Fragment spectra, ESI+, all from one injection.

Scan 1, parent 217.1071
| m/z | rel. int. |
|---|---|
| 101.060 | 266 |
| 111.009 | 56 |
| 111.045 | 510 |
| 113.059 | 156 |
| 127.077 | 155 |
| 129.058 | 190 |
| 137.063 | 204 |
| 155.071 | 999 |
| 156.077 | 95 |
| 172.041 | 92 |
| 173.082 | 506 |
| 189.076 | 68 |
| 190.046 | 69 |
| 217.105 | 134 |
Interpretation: Tentatively Lactone G (AA-DEG), O=C1CCCCC(=O)OCCOCCO1 or a related isomer (C10H16O5, [M+H]+). (p = 0.53). RT = 3.0 min.
Ranked candidates: Lactone G (AA-DEG), O=C1CCCCC(=O)OCCOCCO1 as [M+H]+ 0.31; bis(2-hydroxyethyl) hexanedioate, O=C(CCCCC(=O)OCCO)OCCO as [M+H-H2O]+ 0.21; not listed 0.48
Fragment ions: 101.060 = C5H9O2+; 111.009 = C5H3O3+; 111.045 = C6H7O2+; 113.059 = C6H9O2+; 155.071 = C8H11O3+; 173.082 = C8H13O4+; 189.076 = C8H13O5+; 217.105 = C10H17O5+ precursor

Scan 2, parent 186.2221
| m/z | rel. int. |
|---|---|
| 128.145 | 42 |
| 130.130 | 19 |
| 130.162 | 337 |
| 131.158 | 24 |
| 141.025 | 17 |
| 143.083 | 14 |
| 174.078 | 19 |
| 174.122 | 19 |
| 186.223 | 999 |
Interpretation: By mass alone: 128.145 C8H18N+. RT = 3.5 min

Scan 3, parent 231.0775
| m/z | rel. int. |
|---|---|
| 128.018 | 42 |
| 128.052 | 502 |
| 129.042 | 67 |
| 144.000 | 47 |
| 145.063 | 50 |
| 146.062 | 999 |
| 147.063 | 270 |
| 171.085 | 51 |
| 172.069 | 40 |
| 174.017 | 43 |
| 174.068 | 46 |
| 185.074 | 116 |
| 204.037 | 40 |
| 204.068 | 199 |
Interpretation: Mass differences fit HCN to 204.068, CH2O2 to 185.074. Tentative formulas, best first: C9H15N2O3S+, score 0.33. RT = 3.6 min

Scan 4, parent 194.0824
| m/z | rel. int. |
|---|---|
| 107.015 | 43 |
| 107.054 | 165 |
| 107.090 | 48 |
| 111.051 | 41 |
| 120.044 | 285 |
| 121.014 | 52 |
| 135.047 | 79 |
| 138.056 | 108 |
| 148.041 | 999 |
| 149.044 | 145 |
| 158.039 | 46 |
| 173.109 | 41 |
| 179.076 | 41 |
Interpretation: Mass differences fit C2H6O to 148.041. Tentative formulas, best first: C7H16NO3S+, score 0.10. RT = 3.8 min

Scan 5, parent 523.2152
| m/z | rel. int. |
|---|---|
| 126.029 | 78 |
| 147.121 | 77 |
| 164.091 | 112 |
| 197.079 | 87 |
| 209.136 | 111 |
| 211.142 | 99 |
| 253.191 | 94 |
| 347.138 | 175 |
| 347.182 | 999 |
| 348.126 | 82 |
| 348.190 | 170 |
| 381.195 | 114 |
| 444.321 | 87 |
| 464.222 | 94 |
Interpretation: Best ion formula, uncertain: C25H40KO7S+. This ion alone may not settle the call. (p = 0.55). RT = 4.0 min.
Fragment ions: 147.121 = C8H19S+; 197.079 = C10H13O4+; 253.191 = C14H30KO+; 381.195 = C17H33O7S+

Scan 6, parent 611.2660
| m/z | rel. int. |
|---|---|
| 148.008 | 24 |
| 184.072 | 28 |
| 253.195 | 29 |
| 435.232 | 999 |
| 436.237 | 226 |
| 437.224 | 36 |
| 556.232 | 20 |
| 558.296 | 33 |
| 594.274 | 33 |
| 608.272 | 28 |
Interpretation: Best ion formula, uncertain: C29H48KO9S+. This ion alone may not settle the call. (p = 0.66). RT = 4.1 min.
Fragment ions: 435.232 = C23H40KO3S+

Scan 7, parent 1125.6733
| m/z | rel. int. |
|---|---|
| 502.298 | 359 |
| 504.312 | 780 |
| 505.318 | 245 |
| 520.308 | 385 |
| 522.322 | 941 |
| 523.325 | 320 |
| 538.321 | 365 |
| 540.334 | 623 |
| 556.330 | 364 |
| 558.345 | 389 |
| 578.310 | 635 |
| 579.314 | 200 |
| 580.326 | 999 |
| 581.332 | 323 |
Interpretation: Best ion formula, uncertain: C54H101N4O16S2+. This ion alone may not settle the call. Some main peaks are unassigned, so the spectrum may be mixed. RT = 4.7 min

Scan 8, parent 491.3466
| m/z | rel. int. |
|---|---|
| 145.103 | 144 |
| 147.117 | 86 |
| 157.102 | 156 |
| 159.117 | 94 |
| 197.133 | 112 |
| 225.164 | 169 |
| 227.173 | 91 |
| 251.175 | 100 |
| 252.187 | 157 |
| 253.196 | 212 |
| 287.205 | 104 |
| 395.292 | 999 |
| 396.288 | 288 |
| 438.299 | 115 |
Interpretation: By mass alone: 159.117 C12H15+, 147.117 C11H15+. RT = 5.4 min

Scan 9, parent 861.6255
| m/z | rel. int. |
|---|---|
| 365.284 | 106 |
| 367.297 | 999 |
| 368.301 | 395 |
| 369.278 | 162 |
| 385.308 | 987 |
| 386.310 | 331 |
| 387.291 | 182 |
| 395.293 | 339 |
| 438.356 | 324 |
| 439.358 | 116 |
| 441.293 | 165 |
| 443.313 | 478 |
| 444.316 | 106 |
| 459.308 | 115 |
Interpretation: Likely formula C24H41N3O3 ([2M+Na]+, ion C48H82N6NaO6+). This ion alone may not settle the call. (p = 0.74). RT = 5.7 min

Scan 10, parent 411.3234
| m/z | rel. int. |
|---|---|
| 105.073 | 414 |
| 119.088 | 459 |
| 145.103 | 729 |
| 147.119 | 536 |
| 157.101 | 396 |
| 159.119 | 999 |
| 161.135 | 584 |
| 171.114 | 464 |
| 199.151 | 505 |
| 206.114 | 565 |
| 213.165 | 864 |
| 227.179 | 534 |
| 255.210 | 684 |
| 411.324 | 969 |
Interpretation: By mass alone: 157.101 C12H13+. RT = 5.9 min

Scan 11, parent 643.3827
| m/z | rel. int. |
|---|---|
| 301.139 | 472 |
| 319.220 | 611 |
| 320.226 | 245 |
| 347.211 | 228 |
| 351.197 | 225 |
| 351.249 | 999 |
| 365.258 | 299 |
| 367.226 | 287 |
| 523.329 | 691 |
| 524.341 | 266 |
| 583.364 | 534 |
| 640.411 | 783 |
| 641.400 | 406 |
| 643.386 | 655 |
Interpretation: Best ion formula, uncertain: C35H56NaO9+. This ion alone may not settle the call. (p = 0.80). RT = 6.5 min.
Fragment ions: 301.139 = C16H22NaO4+; 351.197 = C23H27O3+; 523.329 = C29H47O8+; 643.386 = C35H56NaO9+ precursor

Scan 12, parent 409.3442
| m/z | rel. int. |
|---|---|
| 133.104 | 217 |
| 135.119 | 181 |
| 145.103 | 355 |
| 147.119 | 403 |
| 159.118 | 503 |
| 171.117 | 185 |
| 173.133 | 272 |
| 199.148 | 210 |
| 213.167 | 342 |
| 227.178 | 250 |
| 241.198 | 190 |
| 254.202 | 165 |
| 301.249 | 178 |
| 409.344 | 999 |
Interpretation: By mass alone: 171.117 C13H15+. RT = 6.6 min

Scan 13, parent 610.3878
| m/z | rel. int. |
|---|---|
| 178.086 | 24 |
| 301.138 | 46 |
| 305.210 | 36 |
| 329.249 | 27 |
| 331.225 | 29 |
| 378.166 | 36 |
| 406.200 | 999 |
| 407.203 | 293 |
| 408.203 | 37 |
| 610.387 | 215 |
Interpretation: Best ion formula, uncertain: C30H59NO9P+. What was isolated is the M+2 isotope of that ion. (p = 0.52). RT = 6.8 min

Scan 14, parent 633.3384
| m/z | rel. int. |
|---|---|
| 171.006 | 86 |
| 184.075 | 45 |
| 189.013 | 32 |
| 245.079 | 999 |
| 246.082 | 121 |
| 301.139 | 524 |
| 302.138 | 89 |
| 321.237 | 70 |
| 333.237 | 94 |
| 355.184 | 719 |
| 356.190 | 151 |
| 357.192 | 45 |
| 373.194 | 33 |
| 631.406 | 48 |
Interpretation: Best ion formula, uncertain: C36H50NaO8+. (p = 0.53). RT = 7.2 min.
Fragment ions: 301.139 = C16H22NaO4+; 321.237 = C18H34NaO3+; 333.237 = C19H34NaO3+; 355.184 = C20H28NaO4+

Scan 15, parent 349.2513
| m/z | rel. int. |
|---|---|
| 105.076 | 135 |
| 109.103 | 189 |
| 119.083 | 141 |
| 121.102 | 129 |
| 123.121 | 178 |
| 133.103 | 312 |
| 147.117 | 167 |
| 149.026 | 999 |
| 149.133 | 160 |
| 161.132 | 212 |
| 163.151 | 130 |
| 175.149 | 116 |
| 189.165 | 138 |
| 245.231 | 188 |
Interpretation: By mass alone: 161.132 C12H17+, 149.133 C11H17+, 147.117 C11H15+, 121.102 C9H13+. RT = 7.4 min

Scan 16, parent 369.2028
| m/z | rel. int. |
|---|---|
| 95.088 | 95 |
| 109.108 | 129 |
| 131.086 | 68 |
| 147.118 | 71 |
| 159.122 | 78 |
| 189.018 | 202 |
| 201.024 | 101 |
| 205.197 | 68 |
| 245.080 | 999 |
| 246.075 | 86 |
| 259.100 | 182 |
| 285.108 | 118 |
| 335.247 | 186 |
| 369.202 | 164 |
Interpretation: Best ion formula, uncertain: C21H30NaO4+. RT = 7.4 min

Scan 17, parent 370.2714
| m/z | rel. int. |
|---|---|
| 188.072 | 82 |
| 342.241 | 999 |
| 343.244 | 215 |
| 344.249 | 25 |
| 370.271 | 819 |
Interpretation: Mass differences fit C2H4 to 342.241. Tentative formulas, best first: C24H36NO2+, score 0.41. RT = 8.4 min

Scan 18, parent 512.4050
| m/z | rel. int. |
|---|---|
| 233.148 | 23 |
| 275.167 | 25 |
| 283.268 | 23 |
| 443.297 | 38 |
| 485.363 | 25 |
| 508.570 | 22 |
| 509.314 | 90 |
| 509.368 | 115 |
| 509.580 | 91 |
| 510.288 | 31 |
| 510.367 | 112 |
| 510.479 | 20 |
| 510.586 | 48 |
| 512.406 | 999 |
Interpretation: Best ion formula, uncertain: C31H55NNaO3+. This ion alone may not settle the call. RT = 8.5 min

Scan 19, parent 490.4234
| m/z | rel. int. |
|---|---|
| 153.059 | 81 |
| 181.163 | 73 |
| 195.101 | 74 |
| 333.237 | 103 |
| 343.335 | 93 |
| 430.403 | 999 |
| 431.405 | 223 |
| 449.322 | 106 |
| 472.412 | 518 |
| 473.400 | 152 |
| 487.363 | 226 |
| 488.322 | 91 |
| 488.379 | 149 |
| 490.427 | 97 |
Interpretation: Best ion formula, uncertain: C31H56NO3+. (p = 0.76). RT = 8.5 min.
Fragment ions: 195.101 = C11H15O3+; 343.335 = C25H43+; 430.403 = C29H52NO+; 472.412 = C31H54NO2+; 473.400 = C31H53O3+; 490.427 = C31H56NO3+ precursor

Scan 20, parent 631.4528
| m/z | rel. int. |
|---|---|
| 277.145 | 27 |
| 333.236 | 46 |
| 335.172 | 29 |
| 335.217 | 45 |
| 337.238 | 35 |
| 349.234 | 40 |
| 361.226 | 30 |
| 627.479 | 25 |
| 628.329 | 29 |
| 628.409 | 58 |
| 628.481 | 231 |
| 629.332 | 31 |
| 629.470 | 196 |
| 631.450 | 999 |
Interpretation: Best ion formula, uncertain: C40H64KO3+. This ion alone may not settle the call. RT = 8.7 min

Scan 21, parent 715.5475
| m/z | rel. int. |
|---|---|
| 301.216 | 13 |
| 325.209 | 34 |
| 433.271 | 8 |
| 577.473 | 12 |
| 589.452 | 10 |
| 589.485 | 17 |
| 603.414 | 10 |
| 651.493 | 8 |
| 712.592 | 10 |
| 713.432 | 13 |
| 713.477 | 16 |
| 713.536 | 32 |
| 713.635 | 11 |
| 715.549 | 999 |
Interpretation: No confident match or formula. RT = 9.8 min

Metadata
Source given for the study: animalia
Acquired on: maXis
Preparation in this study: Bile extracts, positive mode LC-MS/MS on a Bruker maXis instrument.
Method: positive mode LC-MS/MS, maXis
Material: bile
Project: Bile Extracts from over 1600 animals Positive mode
